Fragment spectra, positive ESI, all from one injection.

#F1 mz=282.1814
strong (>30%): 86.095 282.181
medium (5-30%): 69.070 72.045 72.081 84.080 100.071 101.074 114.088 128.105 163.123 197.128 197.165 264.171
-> Neutral losses: H2O to 264.171. Small ions: 72.081 C4H10N+, 72.045 C3H6NO+, 69.070 C5H9+. Eluted at 450 s.

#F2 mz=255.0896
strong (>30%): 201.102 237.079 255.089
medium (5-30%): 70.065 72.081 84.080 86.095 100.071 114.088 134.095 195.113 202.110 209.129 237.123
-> Neutral losses: H2O to 237.079. Small ions: 72.081 C4H10N+, 70.065 C4H8N+. Often a marker: 70.065 (proline immonium); isomers are possible. Eluted at 452 s.

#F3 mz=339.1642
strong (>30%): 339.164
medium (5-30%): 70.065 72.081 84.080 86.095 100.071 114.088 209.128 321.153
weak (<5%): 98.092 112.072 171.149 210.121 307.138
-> Neutral losses: H2O to 321.153, CH4O to 307.138, C5H7NO3 to 210.121. Small ions: 72.081 C4H10N+, 70.065 C4H8N+. Often a marker: 70.065 (proline immonium); isomers are possible. Eluted at 452 s.

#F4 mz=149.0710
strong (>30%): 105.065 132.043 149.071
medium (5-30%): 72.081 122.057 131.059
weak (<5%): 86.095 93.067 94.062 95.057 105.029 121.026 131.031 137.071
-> Ion C8H9N2O+, likely [M+H]+ of C8H8N2O; structure open. Confidence 0.77. Eluted at 452 s.
Peak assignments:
- 149.071 C8H9N2O+ (precursor)
- 132.043 C8H6NO+
- 131.059 C8H7N2+

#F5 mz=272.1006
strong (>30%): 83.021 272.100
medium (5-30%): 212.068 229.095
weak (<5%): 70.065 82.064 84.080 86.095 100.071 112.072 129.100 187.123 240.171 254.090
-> Ion C12H15N3NaO3+, likely [M+Na]+ of C12H15N3O3; structure open. Confidence 0.83. Eluted at 452 s.
Peak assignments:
- 272.100 C12H15N3NaO3+ (precursor)
- 254.090 C12H13N3NaO2+
- 229.095 C11H14N2NaO2+
- 212.068 C11H11NNaO2+
- 86.095 C5H12N+
- 84.080 C5H10N+

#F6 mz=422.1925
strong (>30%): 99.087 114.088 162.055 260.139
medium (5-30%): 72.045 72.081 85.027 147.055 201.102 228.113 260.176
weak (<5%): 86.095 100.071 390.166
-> Neutral losses: C6H10O5 to 260.139. Small ions: 72.081 C4H10N+, 72.045 C3H6NO+. Eluted at 453 s.

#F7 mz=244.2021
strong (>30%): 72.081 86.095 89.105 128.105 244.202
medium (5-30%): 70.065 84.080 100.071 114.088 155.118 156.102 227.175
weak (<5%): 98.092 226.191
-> Small ions: 72.081 C4H10N+, 70.065 C4H8N+. Eluted at 453 s.

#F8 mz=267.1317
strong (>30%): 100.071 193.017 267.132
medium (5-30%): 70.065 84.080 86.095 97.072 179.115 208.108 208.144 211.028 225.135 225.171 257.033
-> Small ions: 70.065 C4H8N+. Eluted at 453 s.

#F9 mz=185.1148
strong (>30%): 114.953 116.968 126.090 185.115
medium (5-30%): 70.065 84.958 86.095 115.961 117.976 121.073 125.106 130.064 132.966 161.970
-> No annotation. Eluted at 454 s.

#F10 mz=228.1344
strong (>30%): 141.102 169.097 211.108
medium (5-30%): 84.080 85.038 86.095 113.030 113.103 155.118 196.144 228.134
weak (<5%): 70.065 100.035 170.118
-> Ion C10H18N3O3+, likely [M+H]+ of C10H17N3O3; structure open. Class: Carboxylic acids and derivatives. Confidence 0.89. Eluted at 454 s.
Possible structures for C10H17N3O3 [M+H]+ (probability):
- 0.35 Cordycedipeptide A, CCC(C)C1NC(=O)C(CC(N)=O)NC1=O
- 0.20 CC(C)CC1NC(=O)C(CC(N)=O)NC1=O
- 0.45 something else
Peak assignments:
- 228.134 C10H18N3O3+ (precursor)
- 211.108 C10H15N2O3+
- 169.097 C8H13N2O2+
- 155.118 C8H15N2O+
- 141.102 C7H13N2O+
- 86.095 C5H12N+
- 85.038 C3H5N2O+
- 84.080 C5H10N+

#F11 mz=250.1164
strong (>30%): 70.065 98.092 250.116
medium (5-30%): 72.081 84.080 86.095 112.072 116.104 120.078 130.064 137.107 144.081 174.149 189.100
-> Ion C10H17N3NaO3+, likely [M+Na]+ of C10H17N3O3; structure open. Class: Carboxylic acids and derivatives. This ion alone may not settle the call. Confidence 0.84. Eluted at 454 s.
Peak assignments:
- 250.116 C10H17N3NaO3+ (precursor)
- 189.100 C9H14N2NaO+
- 137.107 C8H13N2+
- 130.064 C9H8N+
- 120.078 C6H11NNa+
- 86.095 C5H12N+
- 84.080 C5H10N+
- 72.081 C4H10N+
- 70.065 C4H8N+

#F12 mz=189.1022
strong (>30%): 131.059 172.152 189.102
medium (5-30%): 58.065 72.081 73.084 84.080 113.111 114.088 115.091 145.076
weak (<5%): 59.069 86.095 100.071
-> Ion C11H13N2O+, likely [M+H]+ of C11H12N2O; structure open. Confidence 0.83. Eluted at 454 s.
Possible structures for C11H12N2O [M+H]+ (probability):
- 0.21 4-Morpholinobenzonitrile, N#Cc1ccc(N2CCOCC2)cc1
- 0.79 something else
Peak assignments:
- 189.102 C11H13N2O+ (precursor)
- 145.076 C9H9N2+
- 131.059 C8H7N2+
- 84.080 C5H10N+
- 58.065 C3H8N+

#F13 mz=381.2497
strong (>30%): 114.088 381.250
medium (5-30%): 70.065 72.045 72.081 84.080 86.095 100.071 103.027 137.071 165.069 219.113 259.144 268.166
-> Small ions: 72.081 C4H10N+, 72.045 C3H6NO+, 70.065 C4H8N+. Often a marker: 70.065 (proline immonium); isomers are possible. Eluted at 456 s.

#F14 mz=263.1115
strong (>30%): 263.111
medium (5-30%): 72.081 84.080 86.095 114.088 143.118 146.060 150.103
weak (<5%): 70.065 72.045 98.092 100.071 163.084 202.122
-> Small ions: 72.081 C4H10N+, 72.045 C3H6NO+, 70.065 C4H8N+. Often a marker: 70.065 (proline immonium); isomers are possible. Eluted at 456 s.

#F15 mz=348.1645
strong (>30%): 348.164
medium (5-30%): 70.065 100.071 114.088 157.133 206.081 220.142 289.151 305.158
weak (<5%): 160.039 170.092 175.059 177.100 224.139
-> Ion C14H23N5NaO4+, likely [M+Na]+ of C14H23N5O4; structure open. This ion alone may not settle the call. Confidence 0.74. Eluted at 457 s.
Peak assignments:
- 348.164 C14H23N5NaO4+ (precursor)
- 224.139 C11H18N3O2+
- 220.142 C10H19N3NaO+
- 206.081 C11H12NO3+
- 177.100 C8H14N2NaO+
- 175.059 C6H8N4NaO+
- 170.092 C7H12N3O2+
- 160.039 C9H6NO2+
- 157.133 C8H17N2O+
- 70.065 C4H8N+

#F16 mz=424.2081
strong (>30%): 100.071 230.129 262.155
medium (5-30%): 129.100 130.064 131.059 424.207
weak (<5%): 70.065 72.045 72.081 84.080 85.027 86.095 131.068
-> Neutral losses: C6H10O5 to 262.155. Small ions: 131.059 C8H7N2+, 130.064 C9H8N+. Eluted at 457 s.

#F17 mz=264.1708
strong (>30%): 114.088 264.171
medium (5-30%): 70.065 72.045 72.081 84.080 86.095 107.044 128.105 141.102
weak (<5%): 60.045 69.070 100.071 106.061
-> Best ion formula, uncertain: C14H22N3O2+. Eluted at 458 s.

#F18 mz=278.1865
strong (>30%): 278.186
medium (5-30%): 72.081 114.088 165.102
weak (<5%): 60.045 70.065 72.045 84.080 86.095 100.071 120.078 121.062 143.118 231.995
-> Best ion formula, uncertain: C15H24N3O2+. Confidence 0.61. Eluted at 458 s.
Peak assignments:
- 278.186 C15H24N3O2+ (precursor)
- 165.102 C9H13N2O+
- 143.118 C7H15N2O+
- 86.095 C5H12N+
- 84.080 C5H10N+
- 72.081 C4H10N+
- 72.045 C3H6NO+
- 70.065 C4H8N+
- 60.045 C2H6NO+

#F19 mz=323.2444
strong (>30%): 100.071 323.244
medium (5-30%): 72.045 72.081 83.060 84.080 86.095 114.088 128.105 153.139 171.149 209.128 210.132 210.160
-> Small ions: 83.060 C4H7N2+, 72.081 C4H10N+, 72.045 C3H6NO+. Eluted at 458 s.

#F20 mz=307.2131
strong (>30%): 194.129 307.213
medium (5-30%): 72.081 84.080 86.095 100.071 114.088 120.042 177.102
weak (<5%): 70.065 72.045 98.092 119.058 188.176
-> Small ions: 72.081 C4H10N+, 70.065 C4H8N+. Eluted at 459 s.

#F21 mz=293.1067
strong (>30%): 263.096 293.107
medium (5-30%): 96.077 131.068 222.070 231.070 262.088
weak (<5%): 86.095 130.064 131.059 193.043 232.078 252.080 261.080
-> Neutral losses: CH2O to 263.096. Small ions: 130.064 C9H8N+. Often a marker: 130.064 (indole methylene); isomers are possible. Eluted at 459 s.

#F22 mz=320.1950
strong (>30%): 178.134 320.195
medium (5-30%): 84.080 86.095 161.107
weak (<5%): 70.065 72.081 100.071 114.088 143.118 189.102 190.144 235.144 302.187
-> Small ions: 72.081 C4H10N+, 70.065 C4H8N+. Eluted at 459 s.

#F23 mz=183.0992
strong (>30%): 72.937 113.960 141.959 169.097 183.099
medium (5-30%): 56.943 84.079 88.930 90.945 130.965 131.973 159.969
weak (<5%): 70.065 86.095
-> Reads as inorganic or metal-containing ion. Confidence 0.80. Eluted at 459 s.

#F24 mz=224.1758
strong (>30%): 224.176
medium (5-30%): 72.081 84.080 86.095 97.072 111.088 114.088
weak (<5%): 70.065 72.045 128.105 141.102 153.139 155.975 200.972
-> Composition C12H22N3O+; not identified further. This scan alone may not settle the call. Confidence 0.92. Eluted at 460 s.
Peak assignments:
- 224.176 C12H22N3O+ (precursor)
- 153.139 C9H17N2+
- 141.102 C7H13N2O+
- 86.095 C5H12N+
- 84.080 C5H10N+
- 72.081 C4H10N+
- 72.045 C3H6NO+
- 70.065 C4H8N+

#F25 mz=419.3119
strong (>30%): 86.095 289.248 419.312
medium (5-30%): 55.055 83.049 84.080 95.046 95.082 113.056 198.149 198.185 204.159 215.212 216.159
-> Best ion formula, uncertain: C21H43N2O6+. Confidence 0.51. Eluted at 461 s.
Peak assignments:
- 419.312 C21H43N2O6+ (precursor)
- 289.248 C15H33N2O3+
- 216.159 C11H22NO3+
- 215.212 C12H27N2O+
- 204.159 C10H22NO3+
- 198.185 C12H24NO+
- 198.149 C11H20NO2+
- 86.095 C5H12N+
- 84.080 C5H10N+
- 83.049 C5H7O+
- 55.055 C4H7+

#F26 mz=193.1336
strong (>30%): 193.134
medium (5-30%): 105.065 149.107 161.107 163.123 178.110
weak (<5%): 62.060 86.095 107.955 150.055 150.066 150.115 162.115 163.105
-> Ion C11H17N2O+, likely [M+H]+ of C11H16N2O; structure open. Confidence 0.72. Eluted at 462 s.
Peak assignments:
- 193.134 C11H17N2O+ (precursor)
- 178.110 C10H14N2O+•
- 163.123 C10H15N2+
- 162.115 C10H14N2+•
- 161.107 C10H13N2+
- 150.115 C9H14N2+•
- 149.107 C9H13N2+
- 86.095 C5H12N+
- 62.060 C2H8NO+

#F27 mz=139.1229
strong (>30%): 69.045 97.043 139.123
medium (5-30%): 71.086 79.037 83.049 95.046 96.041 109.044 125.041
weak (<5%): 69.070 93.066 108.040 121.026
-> Ion C8H15N2+, likely [M+H]+ of C8H14N2; structure open. Eluted at 463 s.

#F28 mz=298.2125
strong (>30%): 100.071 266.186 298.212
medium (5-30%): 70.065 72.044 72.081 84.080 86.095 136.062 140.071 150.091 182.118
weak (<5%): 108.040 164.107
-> Best ion formula, uncertain: C15H28N3O3+. This ion alone may not settle the call. Eluted at 463 s.

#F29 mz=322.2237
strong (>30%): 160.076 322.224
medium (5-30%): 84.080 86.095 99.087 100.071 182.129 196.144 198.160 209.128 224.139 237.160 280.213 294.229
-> Neutral losses: CO to 294.229, C2H2O to 280.213. Eluted at 464 s.

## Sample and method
Source: Caenorhabditis elegans
Acquired on: Q Exactive HF
Preparation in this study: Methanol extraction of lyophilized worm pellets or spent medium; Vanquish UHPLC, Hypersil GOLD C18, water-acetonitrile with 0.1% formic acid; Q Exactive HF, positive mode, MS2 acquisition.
Material: spent medium (exo-metabolome)
Genotype: cest-33 mutant
Method: positive ion mode
Title: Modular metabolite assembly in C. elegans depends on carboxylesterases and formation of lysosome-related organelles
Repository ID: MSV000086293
